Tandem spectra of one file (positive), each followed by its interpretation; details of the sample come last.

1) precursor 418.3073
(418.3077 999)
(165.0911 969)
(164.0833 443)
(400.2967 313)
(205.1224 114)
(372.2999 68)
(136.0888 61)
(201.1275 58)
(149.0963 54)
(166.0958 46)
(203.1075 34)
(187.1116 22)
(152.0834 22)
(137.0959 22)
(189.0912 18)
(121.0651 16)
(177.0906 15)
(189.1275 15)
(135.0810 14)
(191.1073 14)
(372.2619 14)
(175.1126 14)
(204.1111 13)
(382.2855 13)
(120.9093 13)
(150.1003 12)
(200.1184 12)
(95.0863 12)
Ranked ion formulas (unconfirmed): C24H40N3O3+ (score 0.45, explains 86%). Losses from the precursor: H2O to 400.2967. Fragments with one fitting formula: 149.0963 C10H13O+. tR 7.3 min.

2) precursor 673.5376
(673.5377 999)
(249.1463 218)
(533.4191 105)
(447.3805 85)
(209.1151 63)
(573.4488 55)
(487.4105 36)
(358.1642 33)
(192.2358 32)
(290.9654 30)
Tentative composition C40H74NaO6+. Confidence 0.66. tR 9.7 min.
Peaks: 209.1151 C10H18NaO3+; 249.1463 C13H22NaO3+; 447.3805 C27H52NaO3+; 533.4191 C31H58NaO5+; 573.4488 C34H62NaO5+; 673.5377 precursor

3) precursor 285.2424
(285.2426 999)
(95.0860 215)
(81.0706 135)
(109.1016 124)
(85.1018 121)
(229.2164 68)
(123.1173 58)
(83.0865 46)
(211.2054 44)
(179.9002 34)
Tentatively the lipid MG 14:0 (C17H34O4, [M+H-H2O]+). Confidence 0.67. tR 5.9 min.
Peaks: 81.0706 C6H9+; 83.0865 C6H11+; 85.1018 C6H13+; 95.0860 C7H11+; 109.1016 C8H13+; 123.1173 C9H15+; 211.2054 C14H27O+ loss of C3H6O2; 229.2164 C14H29O2+ loss of C3H4O; 285.2426 precursor

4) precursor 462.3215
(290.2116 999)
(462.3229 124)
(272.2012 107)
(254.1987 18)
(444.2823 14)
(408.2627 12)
Tentative composition C27H44NO5+. Confidence 0.60. tR 4.8 min.
Peaks: 272.2012 C18H26NO+; 290.2116 C18H28NO2+; 462.3229 precursor

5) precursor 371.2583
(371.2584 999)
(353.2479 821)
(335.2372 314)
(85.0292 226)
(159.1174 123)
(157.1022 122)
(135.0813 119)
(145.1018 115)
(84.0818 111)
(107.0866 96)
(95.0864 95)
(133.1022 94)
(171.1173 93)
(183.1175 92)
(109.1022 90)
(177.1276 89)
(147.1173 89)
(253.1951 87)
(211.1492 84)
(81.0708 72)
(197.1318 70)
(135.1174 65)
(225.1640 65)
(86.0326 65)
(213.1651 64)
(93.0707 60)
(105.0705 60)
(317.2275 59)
Losses from the precursor: H2O to 353.2479, 2 H2O to 335.2372. Fragments with one fitting formula: 171.1173 C13H15+, 159.1174 C12H15+, 147.1173 C11H15+, 145.1018 C11H13+, 135.1174 C10H15+, 105.0705 C8H9+. tR 5.1 min.

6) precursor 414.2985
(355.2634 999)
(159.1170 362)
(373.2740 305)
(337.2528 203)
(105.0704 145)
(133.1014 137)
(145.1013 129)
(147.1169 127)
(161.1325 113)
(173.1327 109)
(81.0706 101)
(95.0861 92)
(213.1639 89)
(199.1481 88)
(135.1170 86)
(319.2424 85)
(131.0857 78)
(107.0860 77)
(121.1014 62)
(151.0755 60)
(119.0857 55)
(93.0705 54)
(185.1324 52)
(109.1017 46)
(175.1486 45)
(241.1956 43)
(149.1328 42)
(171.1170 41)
Fragments with one fitting formula: 173.1327 C13H17+, 161.1325 C12H17+, 159.1170 C12H15+, 147.1169 C11H15+, 145.1013 C11H13+, 135.1170 C10H15+, 133.1014 C10H13+, 131.0857 C10H11+, 119.0857 C9H11+, 107.0860 C8H11+, 105.0704 C8H9+, 95.0861 C7H11+, 93.0705 C7H9+. tR 4.9 min.

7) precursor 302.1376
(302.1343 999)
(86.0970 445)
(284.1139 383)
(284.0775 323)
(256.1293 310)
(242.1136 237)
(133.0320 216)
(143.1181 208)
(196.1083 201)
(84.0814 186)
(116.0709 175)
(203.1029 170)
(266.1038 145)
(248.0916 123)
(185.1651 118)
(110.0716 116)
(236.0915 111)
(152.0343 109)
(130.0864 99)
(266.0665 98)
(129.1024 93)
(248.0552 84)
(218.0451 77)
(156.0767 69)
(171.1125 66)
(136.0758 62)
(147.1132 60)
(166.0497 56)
Fragments with one fitting formula: 166.0497 C8H8NO3+, 156.0767 C6H10N3O2+, 147.1132 C6H15N2O2+, 143.1181 C7H15N2O+, 136.0758 C8H10NO+, 130.0864 C6H12NO2+, 129.1024 C6H13N2O+, 116.0709 C5H10NO2+, 110.0716 C5H8N3+, 86.0970 C5H12N+, 84.0814 C5H10N+. tR 0.3 min.

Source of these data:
Organism: Mus musculus
MS platform: Q Exactive
Preparation in this study: Fecal pellets extracted with methanol-water (4:1), sulfadimethoxine internal standard; reverse-phase C18 microflow LC-MS, Q Exactive, ESI positive.
Study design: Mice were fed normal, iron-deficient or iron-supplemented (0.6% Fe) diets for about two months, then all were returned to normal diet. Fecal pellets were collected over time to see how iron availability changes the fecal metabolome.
Extract: methanol-water (4:1)
Diet phase: returned to normal diet
Treatment: normal diet (control)
Method: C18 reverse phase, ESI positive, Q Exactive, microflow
Material: feces
Health: healthy
Time: day 75
Project: 09182020 Mouse diet study microflow
MassIVE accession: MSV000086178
